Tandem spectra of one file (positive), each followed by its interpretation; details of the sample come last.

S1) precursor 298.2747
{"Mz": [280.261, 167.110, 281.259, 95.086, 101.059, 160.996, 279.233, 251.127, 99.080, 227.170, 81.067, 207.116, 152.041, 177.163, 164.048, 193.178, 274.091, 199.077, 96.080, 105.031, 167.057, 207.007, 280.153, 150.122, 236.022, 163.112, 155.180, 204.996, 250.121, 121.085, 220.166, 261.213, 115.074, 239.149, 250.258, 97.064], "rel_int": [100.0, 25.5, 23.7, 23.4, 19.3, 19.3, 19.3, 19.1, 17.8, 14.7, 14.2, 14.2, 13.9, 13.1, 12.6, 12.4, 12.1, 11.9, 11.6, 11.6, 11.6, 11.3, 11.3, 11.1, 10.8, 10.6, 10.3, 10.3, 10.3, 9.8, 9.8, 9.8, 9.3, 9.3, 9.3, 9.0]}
The ion is C18H36NO2+. Much of the strong signal is not assigned to this ion. RT 264 s.

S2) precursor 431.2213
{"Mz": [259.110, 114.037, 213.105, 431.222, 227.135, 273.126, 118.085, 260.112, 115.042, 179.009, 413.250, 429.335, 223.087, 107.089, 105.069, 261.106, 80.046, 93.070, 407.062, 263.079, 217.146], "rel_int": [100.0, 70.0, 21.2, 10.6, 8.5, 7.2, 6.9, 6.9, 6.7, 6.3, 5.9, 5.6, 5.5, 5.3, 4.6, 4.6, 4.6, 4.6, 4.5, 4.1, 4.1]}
No confident match or formula. RT 243 s.

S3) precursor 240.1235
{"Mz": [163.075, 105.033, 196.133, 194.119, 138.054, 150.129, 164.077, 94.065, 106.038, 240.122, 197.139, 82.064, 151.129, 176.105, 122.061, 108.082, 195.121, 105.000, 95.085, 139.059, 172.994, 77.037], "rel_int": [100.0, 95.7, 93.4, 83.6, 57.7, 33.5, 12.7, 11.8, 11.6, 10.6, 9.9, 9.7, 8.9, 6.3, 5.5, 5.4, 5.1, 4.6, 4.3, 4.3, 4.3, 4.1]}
C12H18NO4+; most likely C12H17NO4 as [M+H]+. No structure assigned. RT 207 s.
Peak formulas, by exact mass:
- 82.064: C5H8N+ loss of C7H10O4
- 94.065: C6H8N+ loss of C6H10O4
- 95.085: C7H11+ loss of C5H7NO4
- 105.033: C7H5O+ loss of C5H13NO3
- 138.054: C7H8NO2+ loss of C5H10O2
- 163.075: C10H11O2+ loss of C2H7NO2
- 196.133: C11H18NO2+ loss of CO2
- 240.122: C12H18NO4+ (precursor)

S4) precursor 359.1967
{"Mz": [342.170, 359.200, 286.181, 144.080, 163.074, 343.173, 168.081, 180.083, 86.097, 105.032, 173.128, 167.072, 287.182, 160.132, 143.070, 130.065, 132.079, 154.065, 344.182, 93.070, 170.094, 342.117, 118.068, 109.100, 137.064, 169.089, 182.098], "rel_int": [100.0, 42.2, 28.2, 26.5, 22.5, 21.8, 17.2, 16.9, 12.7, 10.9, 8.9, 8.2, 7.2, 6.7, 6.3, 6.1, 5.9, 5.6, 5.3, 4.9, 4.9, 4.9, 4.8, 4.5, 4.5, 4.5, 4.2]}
Ion formula probably C20H27N2O4+. RT 183 s.

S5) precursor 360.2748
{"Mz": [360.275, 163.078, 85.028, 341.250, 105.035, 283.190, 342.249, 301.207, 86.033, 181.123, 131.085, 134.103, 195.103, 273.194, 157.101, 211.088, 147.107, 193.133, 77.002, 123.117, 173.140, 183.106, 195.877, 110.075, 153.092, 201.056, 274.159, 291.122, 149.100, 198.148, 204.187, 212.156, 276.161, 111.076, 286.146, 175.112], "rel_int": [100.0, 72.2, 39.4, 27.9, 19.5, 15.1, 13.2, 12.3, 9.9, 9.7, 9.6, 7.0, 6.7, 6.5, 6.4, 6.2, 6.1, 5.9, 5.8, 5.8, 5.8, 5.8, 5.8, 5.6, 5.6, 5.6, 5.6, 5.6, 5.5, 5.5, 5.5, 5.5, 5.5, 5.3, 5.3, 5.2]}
Ion formula probably C19H38NO5+. A better scan would help confirm this. RT 218 s.

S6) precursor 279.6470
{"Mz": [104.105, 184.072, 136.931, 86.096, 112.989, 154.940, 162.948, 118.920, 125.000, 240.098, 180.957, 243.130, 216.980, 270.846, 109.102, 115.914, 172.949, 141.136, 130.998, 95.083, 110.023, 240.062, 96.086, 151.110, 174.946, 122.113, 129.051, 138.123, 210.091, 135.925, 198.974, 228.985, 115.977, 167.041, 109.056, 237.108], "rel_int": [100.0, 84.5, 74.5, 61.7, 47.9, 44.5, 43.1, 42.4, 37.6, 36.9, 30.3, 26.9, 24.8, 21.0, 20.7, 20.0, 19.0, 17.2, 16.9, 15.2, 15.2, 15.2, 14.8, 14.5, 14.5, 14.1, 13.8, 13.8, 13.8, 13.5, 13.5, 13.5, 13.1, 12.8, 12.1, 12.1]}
Unknown. RT 299 s.

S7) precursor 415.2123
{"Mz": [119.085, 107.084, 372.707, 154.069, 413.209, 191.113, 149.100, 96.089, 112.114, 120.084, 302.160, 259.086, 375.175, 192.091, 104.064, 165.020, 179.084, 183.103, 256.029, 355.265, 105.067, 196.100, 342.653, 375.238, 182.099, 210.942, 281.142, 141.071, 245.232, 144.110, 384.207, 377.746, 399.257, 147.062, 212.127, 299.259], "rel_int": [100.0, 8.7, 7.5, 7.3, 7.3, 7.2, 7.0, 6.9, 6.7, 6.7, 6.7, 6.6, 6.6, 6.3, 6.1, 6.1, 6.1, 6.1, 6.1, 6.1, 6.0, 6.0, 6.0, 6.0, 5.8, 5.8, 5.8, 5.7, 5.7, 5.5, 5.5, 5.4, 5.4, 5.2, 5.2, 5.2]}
Ion formula probably C24H31O6+. RT 272 s.
Peak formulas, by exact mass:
- 119.085: C9H11+
- 179.084: C14H11+

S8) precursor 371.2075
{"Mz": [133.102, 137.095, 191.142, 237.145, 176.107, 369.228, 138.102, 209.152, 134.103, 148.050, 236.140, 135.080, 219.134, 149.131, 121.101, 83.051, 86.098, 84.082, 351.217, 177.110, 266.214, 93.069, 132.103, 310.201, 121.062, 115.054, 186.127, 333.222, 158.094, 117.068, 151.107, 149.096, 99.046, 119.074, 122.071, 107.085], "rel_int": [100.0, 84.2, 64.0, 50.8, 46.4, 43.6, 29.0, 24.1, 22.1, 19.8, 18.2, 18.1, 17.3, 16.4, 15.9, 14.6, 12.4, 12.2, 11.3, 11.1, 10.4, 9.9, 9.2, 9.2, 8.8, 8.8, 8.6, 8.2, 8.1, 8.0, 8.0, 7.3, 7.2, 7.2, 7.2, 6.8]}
Low-mass fragments fit 151.107 C5H15N2O3+, 149.096 C10H13O+, 138.102 C7H12N3+, 122.071 C6H8N3+, 121.101 C9H13+, 115.054 C9H7+, 107.085 C8H11+. RT 177 s.

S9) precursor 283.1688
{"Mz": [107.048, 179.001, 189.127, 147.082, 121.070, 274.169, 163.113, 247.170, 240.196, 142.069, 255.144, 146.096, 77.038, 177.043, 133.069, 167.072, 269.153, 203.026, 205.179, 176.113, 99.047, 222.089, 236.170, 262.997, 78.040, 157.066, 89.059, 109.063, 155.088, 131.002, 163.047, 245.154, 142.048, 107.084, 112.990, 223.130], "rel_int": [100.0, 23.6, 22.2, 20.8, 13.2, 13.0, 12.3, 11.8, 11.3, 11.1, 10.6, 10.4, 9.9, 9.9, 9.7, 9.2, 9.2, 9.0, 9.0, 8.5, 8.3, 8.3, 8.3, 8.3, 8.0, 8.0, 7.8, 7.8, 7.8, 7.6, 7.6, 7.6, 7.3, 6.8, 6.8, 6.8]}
Ion formula probably C19H23O2+. RT 223 s.

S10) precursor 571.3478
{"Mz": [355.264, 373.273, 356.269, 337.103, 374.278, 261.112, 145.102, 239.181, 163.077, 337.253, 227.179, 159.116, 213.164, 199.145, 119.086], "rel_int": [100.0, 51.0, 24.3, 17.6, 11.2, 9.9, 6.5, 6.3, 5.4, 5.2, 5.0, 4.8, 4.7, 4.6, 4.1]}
C30H51O10+; most likely C30H50O10 as [M+H]+. No structure assigned. Much of the strong signal is not assigned to this ion. RT 214 s.

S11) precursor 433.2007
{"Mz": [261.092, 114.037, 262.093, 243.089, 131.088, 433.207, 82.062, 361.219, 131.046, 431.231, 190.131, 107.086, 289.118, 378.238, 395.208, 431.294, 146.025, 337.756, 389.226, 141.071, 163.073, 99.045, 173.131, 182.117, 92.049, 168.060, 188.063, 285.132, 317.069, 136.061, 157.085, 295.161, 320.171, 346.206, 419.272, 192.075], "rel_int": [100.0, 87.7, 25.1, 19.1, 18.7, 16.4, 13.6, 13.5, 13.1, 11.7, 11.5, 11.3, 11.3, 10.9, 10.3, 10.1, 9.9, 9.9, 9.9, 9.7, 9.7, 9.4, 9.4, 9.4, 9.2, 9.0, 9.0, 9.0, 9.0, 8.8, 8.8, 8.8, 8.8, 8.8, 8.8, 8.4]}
Low-mass fragments fit 173.131 C13H17+, 157.085 C8H13O3+, 136.061 C5H6N5+, 92.049 C6H6N+. RT 204 s.

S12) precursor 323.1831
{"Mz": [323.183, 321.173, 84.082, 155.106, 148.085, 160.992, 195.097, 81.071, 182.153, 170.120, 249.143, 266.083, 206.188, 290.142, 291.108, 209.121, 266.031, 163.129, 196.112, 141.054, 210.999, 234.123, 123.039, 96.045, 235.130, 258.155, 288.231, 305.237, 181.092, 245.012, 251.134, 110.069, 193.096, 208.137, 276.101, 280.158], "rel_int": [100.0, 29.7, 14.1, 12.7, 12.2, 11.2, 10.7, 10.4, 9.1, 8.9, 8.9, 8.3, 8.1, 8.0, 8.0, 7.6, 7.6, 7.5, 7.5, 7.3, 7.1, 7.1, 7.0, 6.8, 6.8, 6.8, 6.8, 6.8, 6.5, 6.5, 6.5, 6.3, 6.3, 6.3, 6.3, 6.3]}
Low-mass fragments fit 155.106 C9H15O2+, 141.054 C7H9O3+. RT 199 s.

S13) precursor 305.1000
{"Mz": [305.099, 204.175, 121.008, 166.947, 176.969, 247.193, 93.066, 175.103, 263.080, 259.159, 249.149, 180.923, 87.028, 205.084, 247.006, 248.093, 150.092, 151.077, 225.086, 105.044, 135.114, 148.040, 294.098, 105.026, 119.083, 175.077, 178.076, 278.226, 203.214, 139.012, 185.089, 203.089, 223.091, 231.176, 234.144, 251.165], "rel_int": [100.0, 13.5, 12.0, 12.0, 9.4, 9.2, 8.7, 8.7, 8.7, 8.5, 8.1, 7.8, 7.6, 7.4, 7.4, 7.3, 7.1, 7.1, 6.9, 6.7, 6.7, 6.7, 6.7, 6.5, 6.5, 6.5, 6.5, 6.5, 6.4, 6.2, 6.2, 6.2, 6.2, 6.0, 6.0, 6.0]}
Ion formula probably C14H18NaO6+. Another ion of the same compound would help confirm this. RT 201 s.

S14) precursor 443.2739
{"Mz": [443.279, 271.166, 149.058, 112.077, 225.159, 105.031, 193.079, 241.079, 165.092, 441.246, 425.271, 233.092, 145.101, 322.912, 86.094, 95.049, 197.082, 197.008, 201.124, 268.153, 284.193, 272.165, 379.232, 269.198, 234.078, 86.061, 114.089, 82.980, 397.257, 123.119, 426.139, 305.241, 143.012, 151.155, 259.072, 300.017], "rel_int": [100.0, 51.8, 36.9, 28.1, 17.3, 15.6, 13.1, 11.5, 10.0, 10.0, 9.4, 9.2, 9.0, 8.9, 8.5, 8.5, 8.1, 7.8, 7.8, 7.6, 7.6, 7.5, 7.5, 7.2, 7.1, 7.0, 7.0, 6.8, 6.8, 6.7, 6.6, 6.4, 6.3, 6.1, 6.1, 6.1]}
Low-mass fragments fit 145.101 C11H13+, 95.049 C6H7O+. RT 246 s.

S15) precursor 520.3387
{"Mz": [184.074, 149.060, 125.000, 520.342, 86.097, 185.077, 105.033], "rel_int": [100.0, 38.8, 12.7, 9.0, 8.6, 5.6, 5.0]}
The ion is C26H51NO7P+. A better scan would help confirm this. RT 292 s.

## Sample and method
Source: Homo sapiens
MS platform: maXis
Sample metadata: material: stool; extract: ethanol extraction; recent antibiotic use: <1 week
Project: CMI - UVA Fecal Metabolomics 10.11.2018
